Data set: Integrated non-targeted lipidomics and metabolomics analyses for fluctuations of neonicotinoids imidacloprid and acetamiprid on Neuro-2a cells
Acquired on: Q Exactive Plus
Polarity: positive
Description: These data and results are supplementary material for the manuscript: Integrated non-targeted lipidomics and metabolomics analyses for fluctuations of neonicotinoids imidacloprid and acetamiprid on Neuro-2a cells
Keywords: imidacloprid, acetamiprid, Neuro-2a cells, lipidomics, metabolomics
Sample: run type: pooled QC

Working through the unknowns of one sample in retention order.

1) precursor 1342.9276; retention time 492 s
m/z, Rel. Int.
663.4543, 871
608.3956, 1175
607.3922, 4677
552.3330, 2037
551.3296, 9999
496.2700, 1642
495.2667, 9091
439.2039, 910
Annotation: Tentative composition C84H130NO8P2+. This ion alone may not settle the call. Much of the strong signal is not assigned to this ion.

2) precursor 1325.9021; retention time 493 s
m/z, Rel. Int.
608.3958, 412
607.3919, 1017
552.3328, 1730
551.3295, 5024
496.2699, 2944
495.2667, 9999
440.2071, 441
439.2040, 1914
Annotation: Tentatively Tris(2,4-di-tert-butylphenyl)phosphate, CC(C)(C)c1ccc(OP(=O)(Oc2ccc(C(C)(C)C)cc2C(C)(C)C)Oc2ccc(C(C)(C)C)cc2C(C)(C)C)c(C(C)(C)C)c1 (C42H63O4P, [2M+H]+). This ion alone may not settle the call. Confidence 0.68.

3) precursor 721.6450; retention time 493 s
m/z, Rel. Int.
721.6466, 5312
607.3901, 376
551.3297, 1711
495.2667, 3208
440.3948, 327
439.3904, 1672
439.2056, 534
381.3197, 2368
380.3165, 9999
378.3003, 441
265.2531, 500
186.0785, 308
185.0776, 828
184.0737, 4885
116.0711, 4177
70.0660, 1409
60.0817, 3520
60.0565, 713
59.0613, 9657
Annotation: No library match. Formula: undetermined. By mass alone: 116.0711 C5H10NO2+, 70.0660 C4H8N+, 60.0817 C3H10N+, 59.0613 C2H7N2+.

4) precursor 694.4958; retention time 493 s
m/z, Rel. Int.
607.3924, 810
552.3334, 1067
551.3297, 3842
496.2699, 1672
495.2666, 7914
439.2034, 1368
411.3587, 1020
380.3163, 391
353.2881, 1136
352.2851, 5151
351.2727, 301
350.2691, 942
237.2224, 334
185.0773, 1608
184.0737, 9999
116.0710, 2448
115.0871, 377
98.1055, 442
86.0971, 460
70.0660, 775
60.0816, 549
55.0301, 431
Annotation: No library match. Formula: undetermined. By mass alone: 116.0710 C5H10NO2+, 70.0660 C4H8N+, 60.0816 C3H10N+.

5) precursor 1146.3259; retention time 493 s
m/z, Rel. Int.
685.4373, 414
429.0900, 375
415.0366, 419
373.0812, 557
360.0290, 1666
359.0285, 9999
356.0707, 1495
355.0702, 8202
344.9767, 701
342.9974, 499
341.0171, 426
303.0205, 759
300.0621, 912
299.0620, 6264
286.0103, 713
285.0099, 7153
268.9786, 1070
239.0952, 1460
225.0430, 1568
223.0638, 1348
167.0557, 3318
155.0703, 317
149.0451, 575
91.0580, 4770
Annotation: Reads as siloxane background ion. Confidence 0.95.

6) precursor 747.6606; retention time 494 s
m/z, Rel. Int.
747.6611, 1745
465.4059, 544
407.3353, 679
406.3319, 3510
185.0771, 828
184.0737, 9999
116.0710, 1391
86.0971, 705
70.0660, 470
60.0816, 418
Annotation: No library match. Formula: undetermined. By mass alone: 116.0710 C5H10NO2+, 86.0971 C5H12N+.

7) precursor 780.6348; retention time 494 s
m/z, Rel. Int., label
780.6359, 3733, C46H86NO8+ precursor
498.3788, 379, 
495.2667, 338, 
184.0738, 828, 
178.1078, 531, C7H16NO4+
146.9821, 302, 
132.1023, 2895, C6H14NO2+
117.1028, 319, 
105.1108, 314, 
104.1076, 9999, C5H14NO+
86.0972, 496, C5H12N+
Annotation: Ion C46H86NO8+, likely [M]+ of C46H86NO8; structure open. Likely class: Glycerolipids. Confidence 0.88.

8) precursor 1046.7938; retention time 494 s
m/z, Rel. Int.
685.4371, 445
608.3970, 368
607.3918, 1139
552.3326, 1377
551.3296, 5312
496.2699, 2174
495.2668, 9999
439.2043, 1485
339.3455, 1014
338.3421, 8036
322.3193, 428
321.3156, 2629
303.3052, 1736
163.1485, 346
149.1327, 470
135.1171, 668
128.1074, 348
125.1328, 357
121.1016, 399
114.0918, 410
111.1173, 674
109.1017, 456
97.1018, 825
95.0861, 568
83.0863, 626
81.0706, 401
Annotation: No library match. Formula: undetermined. By mass alone: 135.1171 C10H15+, 111.1173 C8H15+, 97.1018 C7H13+, 95.0861 C7H11+, 83.0863 C6H11+.

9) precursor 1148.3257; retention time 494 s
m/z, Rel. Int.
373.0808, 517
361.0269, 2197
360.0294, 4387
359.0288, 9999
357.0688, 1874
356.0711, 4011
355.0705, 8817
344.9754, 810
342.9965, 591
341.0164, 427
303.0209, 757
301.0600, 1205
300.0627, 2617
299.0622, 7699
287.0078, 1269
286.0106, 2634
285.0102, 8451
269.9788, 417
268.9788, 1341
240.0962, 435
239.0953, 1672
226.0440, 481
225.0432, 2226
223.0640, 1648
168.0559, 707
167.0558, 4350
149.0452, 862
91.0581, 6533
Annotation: Reads as siloxane background ion. Confidence 0.95.

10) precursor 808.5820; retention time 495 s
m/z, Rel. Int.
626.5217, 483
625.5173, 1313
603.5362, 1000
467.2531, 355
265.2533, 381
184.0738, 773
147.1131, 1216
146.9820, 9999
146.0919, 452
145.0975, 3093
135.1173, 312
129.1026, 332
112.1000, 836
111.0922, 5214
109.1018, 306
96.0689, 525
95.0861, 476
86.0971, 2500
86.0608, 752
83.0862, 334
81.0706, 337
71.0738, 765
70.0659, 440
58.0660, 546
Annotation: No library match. Formula: undetermined. By mass alone: 147.1131 C6H15N2O2+, 145.0975 C6H13N2O2+, 111.0922 C6H11N2+, 86.0971 C5H12N+, 86.0608 C4H8NO+, 58.0660 C3H8N+.

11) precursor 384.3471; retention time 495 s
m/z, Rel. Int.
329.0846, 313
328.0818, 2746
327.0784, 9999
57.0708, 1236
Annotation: Composition C23H46NO3+; not identified further. This scan alone may not settle the call. Much of the strong signal is not assigned to this ion.

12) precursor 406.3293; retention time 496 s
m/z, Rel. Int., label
406.3298, 2101, C23H45NNaO3+ precursor
361.3275, 2270, 
360.3242, 9999, C22H43NNaO+ (CH2O2 lost)
98.1065, 398, 
95.0861, 322, 
Annotation: Tentative composition C23H45NNaO3+. This ion alone may not settle the call. Confidence 0.90.

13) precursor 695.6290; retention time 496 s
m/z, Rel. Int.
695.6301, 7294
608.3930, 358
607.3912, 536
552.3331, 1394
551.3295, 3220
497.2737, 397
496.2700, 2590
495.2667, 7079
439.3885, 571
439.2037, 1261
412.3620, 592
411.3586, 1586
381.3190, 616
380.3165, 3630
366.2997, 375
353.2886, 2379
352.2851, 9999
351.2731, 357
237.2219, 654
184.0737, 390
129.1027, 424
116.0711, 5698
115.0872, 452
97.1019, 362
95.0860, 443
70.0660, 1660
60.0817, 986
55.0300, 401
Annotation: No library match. Formula: undetermined. By mass alone: 116.0711 C5H10NO2+, 70.0660 C4H8N+, 60.0817 C3H10N+.

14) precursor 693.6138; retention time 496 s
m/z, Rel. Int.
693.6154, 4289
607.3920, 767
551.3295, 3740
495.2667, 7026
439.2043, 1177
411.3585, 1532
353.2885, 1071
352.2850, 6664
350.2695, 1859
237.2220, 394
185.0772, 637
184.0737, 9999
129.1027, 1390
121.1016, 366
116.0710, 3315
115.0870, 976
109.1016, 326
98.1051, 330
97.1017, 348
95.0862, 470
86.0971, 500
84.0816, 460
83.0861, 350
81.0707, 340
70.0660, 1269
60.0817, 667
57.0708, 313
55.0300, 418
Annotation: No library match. Formula: undetermined. By mass alone: 129.1027 C6H13N2O+, 116.0710 C5H10NO2+, 115.0870 C5H11N2O+, 70.0660 C4H8N+, 60.0817 C3H10N+.

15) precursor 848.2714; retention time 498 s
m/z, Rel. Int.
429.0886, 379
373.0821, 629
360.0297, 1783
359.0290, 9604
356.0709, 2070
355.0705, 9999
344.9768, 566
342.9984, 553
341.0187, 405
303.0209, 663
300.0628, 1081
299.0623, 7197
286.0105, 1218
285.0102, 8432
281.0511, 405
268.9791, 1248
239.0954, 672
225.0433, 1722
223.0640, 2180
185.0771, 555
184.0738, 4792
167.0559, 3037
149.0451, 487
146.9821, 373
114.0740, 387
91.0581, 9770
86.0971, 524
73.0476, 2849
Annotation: Reads as siloxane background ion. Confidence 0.95.

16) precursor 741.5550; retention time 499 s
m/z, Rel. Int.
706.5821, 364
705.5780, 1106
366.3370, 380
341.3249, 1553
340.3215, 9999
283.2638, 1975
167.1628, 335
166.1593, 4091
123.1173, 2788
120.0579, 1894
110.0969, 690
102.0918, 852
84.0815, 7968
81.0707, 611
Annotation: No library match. Ranked ion formulas (unconfirmed): C41H78N2O7P+ (score 0.31, explains 78%). By mass alone: 166.1593 C11H20N+, 110.0969 C7H12N+, 102.0918 C5H12NO+, 84.0815 C5H10N+, 81.0707 C6H9+.

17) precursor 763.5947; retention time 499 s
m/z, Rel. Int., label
500.3956, 2170, 
482.3850, 954, C28H52NO5+
236.1497, 1100, C10H22NO5+
186.0783, 1318, 
185.0774, 2671, 
184.0738, 9999, C5H15NO4P+
86.0971, 669, C5H12N+
Annotation: Tentative composition C41H84N2O8P+. Confidence 0.68.

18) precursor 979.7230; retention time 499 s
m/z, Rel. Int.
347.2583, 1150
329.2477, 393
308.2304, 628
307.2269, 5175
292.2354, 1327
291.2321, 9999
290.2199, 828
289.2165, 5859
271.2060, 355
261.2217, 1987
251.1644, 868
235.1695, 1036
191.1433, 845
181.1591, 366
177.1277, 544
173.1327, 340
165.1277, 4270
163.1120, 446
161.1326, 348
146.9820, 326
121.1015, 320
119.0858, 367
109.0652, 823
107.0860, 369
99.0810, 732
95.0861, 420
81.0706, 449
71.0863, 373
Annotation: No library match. Formula: undetermined. By mass alone: 109.0652 C7H9O+, 99.0810 C6H11O+.

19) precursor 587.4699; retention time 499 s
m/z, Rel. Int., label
308.2946, 306, 
306.2794, 379, 
123.0115, 699, C3H7O3S+
111.1173, 347, 
105.0011, 9999, C3H5O2S+
99.1174, 336, 
97.1019, 716, C7H13+
85.1019, 2286, C6H13+
83.0863, 778, C6H11+
77.0064, 357, 
73.0293, 1488, C3H5O2+
71.0864, 2639, C5H11+
69.0708, 587, C5H9+
57.0708, 1927, C4H9+
Annotation: Tentative composition C34H67O5S+. Confidence 0.66.
Ranked candidates for C34H66O5S [M+H]+: 15% CCCCCCCCCCCCCCOC(=O)CC[S+]([O-])CCC(=O)OCCCCCCCCCCCCCC (in silico); 85% something else
